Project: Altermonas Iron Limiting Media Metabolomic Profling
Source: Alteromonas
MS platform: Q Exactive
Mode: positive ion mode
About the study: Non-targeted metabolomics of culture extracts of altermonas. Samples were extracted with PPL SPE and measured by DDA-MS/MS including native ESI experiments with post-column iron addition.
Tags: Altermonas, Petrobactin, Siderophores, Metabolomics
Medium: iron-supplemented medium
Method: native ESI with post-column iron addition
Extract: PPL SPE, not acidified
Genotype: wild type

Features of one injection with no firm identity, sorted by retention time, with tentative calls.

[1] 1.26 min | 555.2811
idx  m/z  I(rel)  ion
1  229.1183  999  C10H17N2O4+
2  399.1875  616  C17H27N4O7+ (loss of C7H12N2O2)
3  171.0764  297  C7H11N2O3+
4  155.0815  149  C7H11N2O2+
5  132.0656  148  C5H10NO3+
6  286.1396  113  C12H20N3O5+
7  86.0606  108  C4H8NO+
8  127.0868  107  C6H11N2O+
9  268.1292  99  C12H18N3O4+
10  143.0816  61  C6H11N2O2+
11  383.1930  60  C17H27N4O6+ (loss of C7H12N2O3)
12  211.1079  44  C10H15N2O3+
13  129.1024  37
14  116.0709  28
15  173.0921  22
16  183.0764  21
17  244.1298  12
18  224.1031  12
19  169.1337  12
20  115.0868  11
21  230.1217  11
22  141.1024  11
C24H39N6O9+; most likely C24H38N6O9 as [M+H]+. No structure assigned. This scan alone may not settle the call.
Possible structures for C24H38N6O9 [M+H]+ (probability): 10% CC(C)C(NC(=O)CN)C(=O)N1CC(O)CC1C(=O)NCC(=O)N1CCCC1C(=O)N1CC(O)CC1C(=O)O (in silico); 90% not listed

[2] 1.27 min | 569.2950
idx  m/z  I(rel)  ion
1  229.1183  999  C10H17N2O4+
2  286.1397  854  C12H20N3O5+
3  171.0764  759  C7H11N2O3+
4  569.2934  740  C25H41N6O9+ (precursor)
5  399.1873  661  C17H27N4O7+ (loss of C8H14N2O2)
6  127.0868  624  C6H11N2O+
7  155.0815  605  C7H11N2O2+
8  86.0606  562  C4H8NO+
9  189.0870  550  C7H13N2O4+
10  245.1132  344  C10H17N2O5+
11  132.0657  247  C5H10NO3+
12  143.0816  241  C6H11N2O2+
13  268.1292  199  C12H18N3O4+
14  456.2087  180  C19H30N5O8+ (loss of C6H11NO)
15  86.0970  175  C5H12N+
16  343.1614  161  C14H23N4O6+
17  302.1346  113  C12H20N3O6+
18  199.1441  92  C10H19N2O2+
19  173.0921  84  C7H13N2O3+
20  116.0709  81  C5H10NO2+
21  227.1389  70  C11H19N2O3+
22  142.0500  62  C6H8NO3+
C25H41N6O9+; most likely C25H40N6O9 as [M+H]+. No structure assigned.
Possible structures for C25H40N6O9 [M+H]+ (probability): 8% CC(C)CC(NC(=O)CN)C(=O)N1CC(O)CC1C(=O)NCC(=O)N1CCCC1C(=O)N1CC(O)CC1C(=O)O (in silico); 3% CCC(C)C(NC(=O)CN)C(=O)N1CC(O)CC1C(=O)NCC(=O)N1CCCC1C(=O)N1CC(O)CC1C(=O)O (in silico); 89% not listed

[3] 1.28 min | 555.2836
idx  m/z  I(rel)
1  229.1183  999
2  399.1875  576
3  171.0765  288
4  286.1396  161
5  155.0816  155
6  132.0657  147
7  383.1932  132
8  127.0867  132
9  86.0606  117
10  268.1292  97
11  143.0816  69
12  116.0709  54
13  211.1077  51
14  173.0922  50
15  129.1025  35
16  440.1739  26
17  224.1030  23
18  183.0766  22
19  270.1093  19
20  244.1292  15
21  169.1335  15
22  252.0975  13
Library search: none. Formula: undetermined. By mass alone: 171.0765 C7H11N2O3+, 155.0816 C7H11N2O2+, 143.0816 C6H11N2O2+, 132.0657 C5H10NO3+, 127.0867 C6H11N2O+, 116.0709 C5H10NO2+, 86.0606 C4H8NO+.

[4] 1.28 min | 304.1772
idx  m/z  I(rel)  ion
1  304.1766  999  C15H22N5O2+ (precursor)
2  245.1284  906  C14H17N2O2+ (loss of CH5N3)
3  217.1336  283  C13H17N2O+ (loss of C2H5N3O)
4  287.1501  168  C15H19N4O2+ (loss of NH3)
5  187.1441  95  C9H19N2O2+ (loss of C6H3N3)
6  244.1443  81  C14H18N3O+ (loss of CH4N2O)
7  98.0604  79  C5H8NO+
8  120.0809  49  C8H10N+ (loss of C7H12N4O2)
9  200.1070  44  C13H14NO+ (loss of C2H8N4O)
10  86.0969  33
11  216.1494  30
12  175.0865  25
13  172.1120  19
14  91.0546  18
15  215.1391  17
16  101.0713  14
17  259.1553  13
18  129.1023  12
19  270.1240  12
20  262.1553  11
21  84.0813  10
22  112.0872  10
Tentatively N=C(N)NCCCC1NC(=O)C(Cc2ccccc2)NC1=O or a related isomer (C15H21N5O2, [M+H]+). Class: Carboxylic acids and derivatives.
Possible structures for C15H21N5O2 [M+H]+ (probability): 58% N=C(N)NCCCC1NC(=O)C(Cc2ccccc2)NC1=O; 42% not listed

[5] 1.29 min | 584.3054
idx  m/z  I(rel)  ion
1  286.1397  999  C12H20N3O5+
2  189.0870  577  C7H13N2O4+
3  155.0815  279  C7H11N2O2+
4  127.0868  244  C6H11N2O+
5  143.1180  186  C7H15N2O+
6  343.1613  152  C14H23N4O6+
7  414.1986  120  C17H28N5O7+ (loss of C8H14N2O2)
8  229.1183  113  C10H17N2O4+
9  584.3040  100  C25H42N7O9+ (precursor)
10  86.0970  87  C5H12N+
11  171.1128  84  C8H15N2O2+
12  86.0606  76  C4H8NO+
13  368.2293  69
14  283.1401  56
15  132.0656  54  C5H10NO3+
16  226.1187  52  C10H16N3O3+
17  172.1081  51  C7H14N3O2+
18  171.0765  42  C7H11N2O3+
19  396.2278  39
20  299.1713  36
21  300.1190  32
22  197.1285  28
Ion formula probably C25H42N7O9+.

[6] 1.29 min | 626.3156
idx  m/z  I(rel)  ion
1  229.1184  999  C10H17N2O4+
2  286.1397  693  C12H20N3O5+
3  155.0816  385  C7H11N2O2+
4  127.0868  323  C6H11N2O+
5  456.2091  314  C19H30N5O8+ (loss of C8H14N2O2)
6  189.0871  269  C7H13N2O4+
7  169.1336  247  C9H17N2O+
8  171.0765  224  C7H11N2O3+
9  132.0657  153  C5H10NO3+
10  626.3159  137  C27H44N7O10+ (precursor)
11  86.0606  124  C4H8NO+
12  242.1134  96  C10H16N3O4+
13  313.1869  93
14  380.1930  85
15  268.1293  66  C12H18N3O4+
16  341.1819  62
17  482.2612  61  C22H36N5O7+ (loss of C5H8N2O3)
18  143.0816  58  C6H11N2O2+
19  398.2035  57
20  383.1927  40
21  399.1867  39
22  352.1979  37
C27H44N7O10+; most likely C27H43N7O10 as [M+H]+. No structure assigned.

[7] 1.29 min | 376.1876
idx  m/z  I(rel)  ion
1  202.0863  999  C12H12NO2+ (loss of C7H14N2O3)
2  376.1872  420  C19H26N3O5+ (precursor)
3  84.0814  117  C5H10N+
4  107.0495  96  C7H7O+
5  213.1234  70  C10H17N2O3+ (loss of C9H9NO2)
6  230.0811  61  C13H12NO3+ (loss of C6H14N2O2)
7  129.1024  59  C6H13N2O+
8  167.1180  54  C9H15N2O+
9  136.0758  39
10  174.0914  37
11  217.1335  32
12  96.0449  31
13  147.1129  22
14  130.0864  21
15  132.0656  17
16  245.1282  17
17  233.1287  17
18  120.0810  14
19  358.1750  13
20  101.1077  13
21  204.1017  11
Ion formula probably C19H26N3O5+.

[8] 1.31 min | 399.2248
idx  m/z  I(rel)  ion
1  286.1398  999  C12H20N3O5+ (loss of C6H11NO)
2  229.1184  991  C10H17N2O4+ (loss of C8H14N2O2)
3  173.0922  585  C7H13N2O3+
4  116.0709  581  C5H10NO2+
5  399.2251  554  C18H31N4O6+ (precursor)
6  86.0606  357  C4H8NO+
7  171.0765  345  C7H11N2O3+
8  127.0868  269  C6H11N2O+
9  86.0970  254  C5H12N+
10  155.0816  244  C7H11N2O2+
11  132.0657  231  C5H10NO3+
12  227.1390  160  C11H19N2O3+ (loss of C7H12N2O3)
13  199.1443  138  C10H19N2O2+
14  143.0816  137  C6H11N2O2+
15  268.1657  68  C13H22N3O3+ (loss of C5H9NO3)
16  197.1285  64  C10H17N2O2+
17  114.0553  50  C5H8NO2+
18  142.0500  42  C6H8NO3+
19  284.1607  36
20  296.1241  34
21  190.0977  29
22  171.1125  27
Ion formula probably C18H31N4O6+.

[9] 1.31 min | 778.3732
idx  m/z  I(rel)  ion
1  778.3730  999  C34H52N9O12+ (precursor)
2  229.1184  628  C10H17N2O4+
3  127.0868  565  C6H11N2O+
4  155.0816  540  C7H11N2O2+
5  496.2403  505
6  383.1927  445
7  171.0765  418  C7H11N2O3+
8  650.3149  408
9  286.1400  369
10  268.1292  270  C12H18N3O4+
11  86.0606  249  C4H8NO+
12  553.2619  172  C24H37N6O9+
13  116.0709  147  C5H10NO2+
14  550.2628  143
15  399.1875  142
16  211.1081  133  C10H15N2O3+
17  226.1185  132  C10H16N3O3+
18  173.0924  122  C7H13N2O3+
19  132.0658  121  C5H10NO3+
20  283.1400  110
21  208.1083  105  C10H14N3O2+
22  325.1506  104
C34H52N9O12+; most likely C34H51N9O12 as [M+H]+. No structure assigned.

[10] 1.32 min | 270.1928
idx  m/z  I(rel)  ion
1  270.1924  999  C12H24N5O2+ (precursor)
2  211.1442  819  C11H19N2O2+ (loss of CH5N3)
3  183.1493  221  C10H19N2O+ (loss of C2H5N3O)
4  253.1660  154  C12H21N4O2+ (loss of NH3)
5  98.0605  48  C5H8NO+ (loss of C7H16N4O)
6  139.0867  39  C7H11N2O+ (loss of C5H13N3O)
7  210.1602  35  C11H20N3O+ (loss of CH4N2O)
8  182.1652  32
9  86.0970  31
10  166.1228  16
11  84.0814  16
12  141.1022  14
13  155.0815  14
14  225.1714  14
15  127.0867  12
16  116.0710  11
17  228.1710  11
18  129.1025  10
19  110.0716  9
Tentatively cyclo(L-Leu-Arg), CC(C)CC1NC(=O)C(CCCNC(=N)N)NC1=O or a related isomer (C12H23N5O2, [M+H]+). Class: Carboxylic acids and derivatives.
Possible structures for C12H23N5O2 [M+H]+ (probability): 28% cyclo(L-Leu-Arg), CC(C)CC1NC(=O)C(CCCNC(=N)N)NC1=O; 8% CCC(C)C1NC(=O)C(CCCNC(=N)N)NC1=O (in silico); 64% not listed

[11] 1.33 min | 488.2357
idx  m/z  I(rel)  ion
1  318.1297  999  C12H20N3O7+ (loss of C8H14N2O2)
2  86.0607  620  C4H8NO+
3  171.0765  386  C7H11N2O3+
4  143.0816  228  C6H11N2O2+
5  205.0820  146  C7H13N2O5+
6  143.1180  95  C7H15N2O+
7  86.0970  71  C5H12N+
8  148.0605  53  C5H10NO4+
9  300.1189  34
10  187.0717  25
11  189.0870  24
12  170.0450  22
13  130.0500  20
14  171.1120  16
15  242.1859  14
16  488.2421  13
17  102.0554  12
18  132.0657  11
Tentatively CC(C)CC(NC(=O)CN)C(=O)N1CC(O)CC1C(=O)NCC(=O)NC(CCC(=O)O)C(=O)O or a related isomer (C20H33N5O9, [M+H]+). Class: Carboxylic acids and derivatives.
Possible structures for C20H33N5O9 [M+H]+ (probability): 41% CC(C)CC(NC(=O)CN)C(=O)N1CC(O)CC1C(=O)NCC(=O)NC(CCC(=O)O)C(=O)O; 4% CCC(C)C(NC(=O)CN)C(=O)N1CC(O)CC1C(=O)NCC(=O)NC(CCC(=O)O)C(=O)O (in silico); 55% not listed

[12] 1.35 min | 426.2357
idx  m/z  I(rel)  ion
1  155.0815  999  C7H11N2O2+
2  127.0868  714  C6H11N2O+
3  173.0922  506  C7H13N2O3+
4  426.2350  296  C19H32N5O6+ (precursor)
5  254.1499  295  C12H20N3O3+ (loss of C7H12N2O3)
6  116.0709  274  C5H10NO2+
7  311.1714  272  C14H23N4O4+ (loss of C5H9NO2)
8  226.1550  167  C11H20N3O2+
9  236.1393  161  C12H18N3O2+ (loss of C7H14N2O4)
10  169.1336  153  C9H17N2O+
11  283.1764  136  C13H23N4O3+ (loss of C6H9NO3)
12  212.1030  85  C9H14N3O3+
13  390.1738  37
14  208.1442  33
15  197.1286  31
16  272.1604  31
17  369.2138  27
18  408.2276  20
19  84.0814  19
20  139.0869  11
21  282.1440  11
22  266.1505  10
Likely CC(C)C(NC(=O)C1CCCN1C(=O)CN)C(=O)NCC(=O)N1CCCC1C(=O)O or a close isomer (C19H31N5O6, [M+H]+). Class: Polypeptides.
Possible structures for C19H31N5O6 [M+H]+ (probability): 74% CC(C)C(NC(=O)C1CCCN1C(=O)CN)C(=O)NCC(=O)N1CCCC1C(=O)O; 26% not listed

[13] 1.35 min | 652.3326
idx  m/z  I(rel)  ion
1  496.2402  999  C22H34N5O8+ (loss of C7H12N2O2)
2  229.1183  805  C10H17N2O4+
3  652.3350  318  C29H46N7O10+ (precursor)
4  155.0815  220  C7H11N2O2+
5  399.1873  211  C17H27N4O7+
6  127.0868  194  C6H11N2O+
7  171.0764  179  C7H11N2O3+
8  268.1291  166  C12H18N3O4+
9  424.2189  116
10  132.0656  104  C5H10NO3+
11  86.0606  104  C4H8NO+
12  521.2718  93  C24H37N6O7+ (loss of C5H9NO3)
13  286.1397  85  C12H20N3O5+
14  553.2618  69  C24H37N6O9+ (loss of C5H9NO)
15  211.1077  68  C10H15N2O3+
16  142.0499  46  C6H8NO3+
17  325.1504  44
18  406.2084  41
19  114.0553  40
20  383.1927  39
21  254.1498  39
22  396.2242  38
C29H46N7O10+; most likely C29H45N7O10 as [M+H]+. No structure assigned.

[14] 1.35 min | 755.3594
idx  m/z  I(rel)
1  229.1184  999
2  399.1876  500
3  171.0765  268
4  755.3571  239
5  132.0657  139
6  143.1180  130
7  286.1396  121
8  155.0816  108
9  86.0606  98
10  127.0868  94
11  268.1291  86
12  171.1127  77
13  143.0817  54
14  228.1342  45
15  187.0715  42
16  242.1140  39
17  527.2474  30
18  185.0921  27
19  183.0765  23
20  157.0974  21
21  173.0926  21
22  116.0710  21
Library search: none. Tentative formulas, best first: C28H59N4O17S+ (score 0.50, explains 100%); C31H55N4O17+ (score 0.50, explains 100%). By mass alone: 171.0765 C7H11N2O3+, 155.0816 C7H11N2O2+, 143.1180 C7H15N2O+, 143.0817 C6H11N2O2+, 132.0657 C5H10NO3+, 127.0868 C6H11N2O+, 86.0606 C4H8NO+.

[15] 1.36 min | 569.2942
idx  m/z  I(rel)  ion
1  229.1183  999  C10H17N2O4+
2  399.1873  749  C17H27N4O7+ (loss of C8H14N2O2)
3  286.1397  638  C12H20N3O5+
4  171.0764  555  C7H11N2O3+
5  569.2934  461  C25H41N6O9+ (precursor)
6  86.0606  397  C4H8NO+
7  155.0815  385  C7H11N2O2+
8  127.0868  385  C6H11N2O+
9  189.0870  379  C7H13N2O4+
10  268.1292  168  C12H18N3O4+
11  132.0656  155  C5H10NO3+
12  456.2091  149  C19H30N5O8+ (loss of C6H11NO)
13  143.0815  139  C6H11N2O2+
14  86.0970  118  C5H12N+
15  343.1613  111  C14H23N4O6+
16  116.0709  72  C5H10NO2+
17  199.1441  58  C10H19N2O2+
18  143.1180  55  C7H15N2O+
19  227.1390  53  C11H19N2O3+
20  173.0923  51  C7H13N2O3+
21  245.1129  46  C10H17N2O5+
22  142.0499  46  C6H8NO3+
C25H41N6O9+; most likely C25H40N6O9 as [M+H]+. No structure assigned.
Possible structures for C25H40N6O9 [M+H]+ (probability): 8% CC(C)CC(NC(=O)CN)C(=O)N1CC(O)CC1C(=O)NCC(=O)N1CCCC1C(=O)N1CC(O)CC1C(=O)O (in silico); 3% CCC(C)C(NC(=O)CN)C(=O)N1CC(O)CC1C(=O)NCC(=O)N1CCCC1C(=O)N1CC(O)CC1C(=O)O (in silico); 89% not listed

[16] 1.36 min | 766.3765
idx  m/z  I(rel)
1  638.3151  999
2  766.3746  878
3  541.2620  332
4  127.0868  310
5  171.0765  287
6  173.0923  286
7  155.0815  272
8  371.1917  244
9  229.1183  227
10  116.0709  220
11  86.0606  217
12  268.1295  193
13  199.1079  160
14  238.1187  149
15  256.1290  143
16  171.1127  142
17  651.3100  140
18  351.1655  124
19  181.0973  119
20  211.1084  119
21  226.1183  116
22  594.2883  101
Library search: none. Formula: undetermined. By mass alone: 173.0923 C7H13N2O3+, 171.0765 C7H11N2O3+, 127.0868 C6H11N2O+, 116.0709 C5H10NO2+, 86.0606 C4H8NO+.

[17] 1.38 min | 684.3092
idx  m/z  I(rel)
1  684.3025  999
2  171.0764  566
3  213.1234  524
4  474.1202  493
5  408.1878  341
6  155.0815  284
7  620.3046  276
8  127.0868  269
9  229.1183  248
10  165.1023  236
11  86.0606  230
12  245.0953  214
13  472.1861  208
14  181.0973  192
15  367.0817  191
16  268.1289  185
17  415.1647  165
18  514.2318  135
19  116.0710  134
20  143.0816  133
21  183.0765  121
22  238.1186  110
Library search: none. Formula: undetermined. By mass alone: 171.0764 C7H11N2O3+, 143.0816 C6H11N2O2+, 127.0868 C6H11N2O+, 116.0710 C5H10NO2+, 86.0606 C4H8NO+.

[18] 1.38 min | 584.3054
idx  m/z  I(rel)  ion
1  414.1985  999  C17H28N5O7+ (loss of C8H14N2O2)
2  286.1397  853  C12H20N3O5+
3  300.1189  759  C12H18N3O6+
4  171.0764  719  C7H11N2O3+
5  189.0870  419  C7H13N2O4+
6  115.0869  387  C5H11N2O+
7  86.0606  362  C4H8NO+
8  226.1185  321  C10H16N3O3+
9  143.0815  263  C6H11N2O2+
10  155.0815  251  C7H11N2O2+
11  127.0867  250  C6H11N2O+
12  143.1179  204  C7H15N2O+
13  584.3045  161  C25H42N7O9+ (precursor)
14  229.1182  132  C10H17N2O4+
15  272.1241  129  C11H18N3O5+
16  86.0970  123  C5H12N+
17  343.1610  108  C14H23N4O6+
18  171.1125  98  C8H15N2O2+
19  470.2248  91  C20H32N5O8+ (loss of C5H10N2O)
20  396.1834  79  C12H26N7O8+ (loss of C13H16O)
21  102.0554  75  C4H8NO2+
22  283.1402  75
Ion formula probably C25H42N7O9+.

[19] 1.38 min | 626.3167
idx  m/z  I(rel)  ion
1  286.1396  999  C12H20N3O5+
2  456.2089  602  C19H30N5O8+ (loss of C8H14N2O2)
3  189.0870  480  C7H13N2O4+
4  171.0764  387  C7H11N2O3+
5  229.1183  316  C10H17N2O4+
6  86.0606  192  C4H8NO+
7  155.0815  191  C7H11N2O2+
8  127.0867  164  C6H11N2O+
9  268.1291  108  C12H18N3O4+
10  143.0815  81  C6H11N2O2+
11  626.3148  59  C27H44N7O10+ (precursor)
12  169.1335  59  C9H17N2O+
13  383.1925  54
14  132.0657  48  C5H10NO3+
15  143.1179  47  C7H15N2O+
16  343.1611  40
17  399.1873  39
18  211.1077  33
19  313.1864  33
20  381.1767  32
21  242.1131  28
22  86.0971  26
C27H44N7O10+; most likely C27H43N7O10 as [M+H]+. No structure assigned.

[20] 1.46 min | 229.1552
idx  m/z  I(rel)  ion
1  116.0709  999  C5H10NO2+ (loss of C6H11NO)
2  86.0970  552  C5H12N+ (loss of C6H9NO3)
3  229.1548  297  C11H21N2O3+ (precursor)
4  183.1495  34
5  212.1106  29
6  84.0814  24
7  158.1176  23
8  112.1125  19
Tentatively H-Ile-Pro-OH, CCC(C)C(N)C(=O)N1CCCC1C(=O)O or a related isomer (C11H20N2O3, [M+H]+). Class: Carboxylic acids and derivatives.
Possible structures for C11H20N2O3 [M+H]+ (probability): 18% H-Ile-Pro-OH, CCC(C)C(N)C(=O)N1CCCC1C(=O)O; 14% Leucylproline, CC(C)CC(N)C(=O)N1CCCC1C(=O)O; 68% not listed

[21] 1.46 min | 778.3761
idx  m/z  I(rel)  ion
1  383.1928  999
2  650.3148  919
3  286.1399  633
4  778.3739  604  C34H52N9O12+ (precursor)
5  171.0766  427  C7H11N2O3+
6  127.0868  295  C6H11N2O+
7  155.0816  258  C7H11N2O2+
8  268.1292  248  C12H18N3O4+
9  86.0606  220  C4H8NO+
10  553.2624  200
11  116.0709  198  C5H10NO2+
12  173.0922  176  C7H13N2O3+
13  211.1079  153  C10H15N2O3+
14  229.1187  145
15  493.2405  113
16  512.2724  112
17  142.0500  105  C6H8NO3+
18  396.1878  82
19  143.0816  80  C6H11N2O2+
20  226.1187  80  C10H16N3O3+
21  114.0553  76  C5H8NO2+
22  663.3115  67
C34H52N9O12+; most likely C34H51N9O12 as [M+H]+. No structure assigned. Class: Polypeptides.

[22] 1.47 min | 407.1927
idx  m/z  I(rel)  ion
1  120.0810  999  C8H10N+
2  132.0656  474  C5H10NO3+
3  260.1241  473  C10H18N3O5+ (loss of C9H9NO)
4  86.0606  452  C4H8NO+
5  323.1965  355  C17H27N2O4+ (loss of C2N2O2)
6  371.2177  190
7  86.0970  177  C5H12N+
8  171.0764  161  C7H11N2O3+
9  407.1919  156  C19H27N4O6+ (precursor)
10  230.1388  136  C11H20NO4+ (loss of C8H7N3O2)
11  164.1071  105  C10H14NO+
12  353.2072  95
13  196.1332  93  C11H18NO2+
14  261.1232  90  C14H17N2O3+ (loss of C5H10N2O3)
15  143.0815  85  C6H11N2O2+
16  233.1283  79  C13H17N2O2+ (loss of C6H10N2O4)
17  389.2277  74
18  212.1280  69  C11H18NO3+ (loss of C8H9N3O3)
19  245.1859  68
20  279.1339  55  C14H19N2O4+ (loss of C5H8N2O2)
21  276.1342  53  C14H18N3O3+ (loss of C5H9NO3)
22  210.1124  51  C11H16NO3+ (loss of C8H11N3O3)
C19H27N4O6+; most likely C19H26N4O6 as [M+H]+. No structure assigned. Class: Carboxylic acids and derivatives.
